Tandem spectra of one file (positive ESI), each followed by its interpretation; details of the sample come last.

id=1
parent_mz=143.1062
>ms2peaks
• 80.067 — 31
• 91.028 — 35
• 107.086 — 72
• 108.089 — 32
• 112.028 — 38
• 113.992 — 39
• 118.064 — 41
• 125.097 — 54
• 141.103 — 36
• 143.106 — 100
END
Ion formula probably C8H15O2+. Some main peaks are unassigned, so the spectrum may be mixed. Elutes at 1.0 min.

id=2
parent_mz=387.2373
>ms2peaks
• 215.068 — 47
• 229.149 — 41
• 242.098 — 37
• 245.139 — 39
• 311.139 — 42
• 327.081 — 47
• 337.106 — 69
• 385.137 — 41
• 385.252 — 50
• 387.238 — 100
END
Ion formula probably C20H35O7+. Another ion of the same compound would help confirm this. Some main peaks are unassigned, so the spectrum may be mixed. Elutes at 4.2 min.

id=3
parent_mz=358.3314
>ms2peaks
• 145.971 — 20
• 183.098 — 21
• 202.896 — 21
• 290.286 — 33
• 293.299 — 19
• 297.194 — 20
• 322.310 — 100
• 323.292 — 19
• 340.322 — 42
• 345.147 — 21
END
Ion formula probably C21H44NO3+. Some main peaks are unassigned, so the spectrum may be mixed. Elutes at 5.7 min.

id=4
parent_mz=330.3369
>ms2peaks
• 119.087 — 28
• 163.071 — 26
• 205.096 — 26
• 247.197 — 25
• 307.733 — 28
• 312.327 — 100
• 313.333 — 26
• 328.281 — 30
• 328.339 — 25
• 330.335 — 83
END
Ion formula probably C20H44NO2+. Some main peaks are unassigned, so the spectrum may be mixed. Elutes at 6.2 min.

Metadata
Organism: Homo sapiens
Mass spectrometer: maXis
Preparation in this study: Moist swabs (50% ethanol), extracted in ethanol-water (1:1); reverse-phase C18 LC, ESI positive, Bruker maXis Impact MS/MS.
Sample metadata: material: skin swab; extract: ethanol-water (1:1); method: electrospray ionization (positive), C18 reverse phase, maXis Impact; clinical group: healthy
Data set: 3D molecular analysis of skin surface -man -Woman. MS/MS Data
